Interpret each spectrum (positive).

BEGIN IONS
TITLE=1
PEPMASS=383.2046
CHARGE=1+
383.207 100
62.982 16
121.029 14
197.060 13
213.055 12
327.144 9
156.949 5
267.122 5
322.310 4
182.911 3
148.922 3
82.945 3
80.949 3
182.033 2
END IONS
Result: Precursor loses C4H8 to 327.144. Elutes at 11.6 min.

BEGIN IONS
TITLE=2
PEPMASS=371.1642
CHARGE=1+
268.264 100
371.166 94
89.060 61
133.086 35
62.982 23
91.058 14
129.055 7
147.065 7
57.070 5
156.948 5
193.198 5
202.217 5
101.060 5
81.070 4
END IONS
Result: By mass alone: 89.060 C4H9O2+, 57.070 C4H9+. Elutes at 11.6 min.

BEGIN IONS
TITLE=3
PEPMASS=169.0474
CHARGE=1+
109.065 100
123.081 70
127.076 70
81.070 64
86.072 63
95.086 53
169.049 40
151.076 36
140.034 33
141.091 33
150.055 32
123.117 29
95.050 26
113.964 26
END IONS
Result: Ion formula probably C6H10NaO4+. This spectrum alone may not be enough to confirm it. Elutes at 11.6 min.

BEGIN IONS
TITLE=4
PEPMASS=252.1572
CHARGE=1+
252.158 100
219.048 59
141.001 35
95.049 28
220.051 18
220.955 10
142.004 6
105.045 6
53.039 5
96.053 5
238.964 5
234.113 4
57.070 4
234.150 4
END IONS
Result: By mass alone: 57.070 C4H9+, 53.039 C4H5+. Elutes at 11.6 min.

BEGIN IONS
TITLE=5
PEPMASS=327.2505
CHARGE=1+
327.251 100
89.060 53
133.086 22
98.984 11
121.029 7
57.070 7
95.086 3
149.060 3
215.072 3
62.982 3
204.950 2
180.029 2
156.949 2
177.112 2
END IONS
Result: By mass alone: 95.086 C7H11+, 89.060 C4H9O2+, 57.070 C4H9+. Elutes at 11.6 min.

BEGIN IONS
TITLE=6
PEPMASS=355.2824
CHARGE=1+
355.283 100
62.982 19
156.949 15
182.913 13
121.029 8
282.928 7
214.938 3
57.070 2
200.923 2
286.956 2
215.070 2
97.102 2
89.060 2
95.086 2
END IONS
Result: By mass alone: 97.102 C7H13+, 95.086 C7H11+, 89.060 C4H9O2+, 57.070 C4H9+. Elutes at 11.7 min.

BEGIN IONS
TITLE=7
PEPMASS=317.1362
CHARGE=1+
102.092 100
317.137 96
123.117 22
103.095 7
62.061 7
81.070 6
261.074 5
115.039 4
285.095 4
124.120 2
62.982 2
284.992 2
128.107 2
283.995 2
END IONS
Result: By mass alone: 123.117 C9H15+, 81.070 C6H9+, 62.061 C2H8NO+. Elutes at 11.7 min.

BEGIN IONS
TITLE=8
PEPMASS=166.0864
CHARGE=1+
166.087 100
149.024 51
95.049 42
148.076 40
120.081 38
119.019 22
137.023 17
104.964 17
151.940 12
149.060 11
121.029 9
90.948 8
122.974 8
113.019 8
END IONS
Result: C9H12NO2+; most likely C9H11NO2 as [M+H]+. No structure assigned. Elutes at 11.7 min.
Peaks: 166.087 C9H12NO2+ (precursor); 149.060 C9H9O2+ (loss of NH3); 148.076 C9H10NO+ (loss of H2O); 120.081 C8H10N+ (loss of CH2O2); 95.049 C6H7O+ (loss of C3H5NO)

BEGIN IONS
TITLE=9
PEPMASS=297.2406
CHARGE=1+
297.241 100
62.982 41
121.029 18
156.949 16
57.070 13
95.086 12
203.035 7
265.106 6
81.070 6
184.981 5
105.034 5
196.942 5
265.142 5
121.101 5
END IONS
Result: By mass alone: 121.101 C9H13+, 95.086 C7H11+, 81.070 C6H9+, 57.070 C4H9+. Elutes at 11.7 min.

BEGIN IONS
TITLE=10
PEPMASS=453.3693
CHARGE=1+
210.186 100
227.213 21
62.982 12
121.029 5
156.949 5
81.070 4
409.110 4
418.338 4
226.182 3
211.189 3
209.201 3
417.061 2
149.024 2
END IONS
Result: Ion formula probably C26H49N2O4+. Elutes at 11.7 min.
Peaks: 227.213 C13H27N2O+; 210.186 C13H24NO+

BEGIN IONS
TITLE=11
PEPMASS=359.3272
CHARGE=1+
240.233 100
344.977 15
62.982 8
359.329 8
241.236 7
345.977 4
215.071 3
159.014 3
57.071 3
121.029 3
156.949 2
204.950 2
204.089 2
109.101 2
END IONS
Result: Candidate ion formulas, none certain: C20H43N2O3+ 0.19. Elutes at 11.7 min.

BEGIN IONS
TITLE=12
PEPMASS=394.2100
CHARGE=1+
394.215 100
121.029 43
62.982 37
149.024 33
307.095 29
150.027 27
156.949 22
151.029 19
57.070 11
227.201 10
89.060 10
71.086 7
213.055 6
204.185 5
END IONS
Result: By mass alone: 89.060 C4H9O2+, 71.086 C5H11+, 57.070 C4H9+. Elutes at 11.7 min.

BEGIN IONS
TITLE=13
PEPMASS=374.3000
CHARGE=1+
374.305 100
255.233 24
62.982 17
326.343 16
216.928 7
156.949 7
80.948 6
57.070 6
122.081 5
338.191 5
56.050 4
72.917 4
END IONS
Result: By mass alone: 122.081 C4H12NO3+, 57.070 C4H9+, 56.050 C3H6N+. Elutes at 11.7 min.

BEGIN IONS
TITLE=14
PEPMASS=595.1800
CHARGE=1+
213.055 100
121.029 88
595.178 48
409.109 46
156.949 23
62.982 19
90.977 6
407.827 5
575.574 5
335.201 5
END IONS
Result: Ion formula probably C38H27O7+. Elutes at 11.8 min.
Peaks: 595.178 C38H27O7+ (precursor); 409.109 C26H17O5+; 213.055 C13H9O3+

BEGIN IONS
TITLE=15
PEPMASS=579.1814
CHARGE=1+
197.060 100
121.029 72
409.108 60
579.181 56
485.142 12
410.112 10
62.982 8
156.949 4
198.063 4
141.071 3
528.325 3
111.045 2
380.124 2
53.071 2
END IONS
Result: Ion formula probably C38H27O6+. Elutes at 11.8 min.
Peaks: 579.181 C38H27O6+ (precursor); 485.142 C32H21O5+ (loss of C6H6O); 409.108 C26H17O5+; 197.060 C13H9O2+

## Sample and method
Acquired on: Q Exactive
Method: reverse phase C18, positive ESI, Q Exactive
Run type: blank
Dataset: ABX 3D Mouse Plates 1-16
Keywords: 3DMouse
Repository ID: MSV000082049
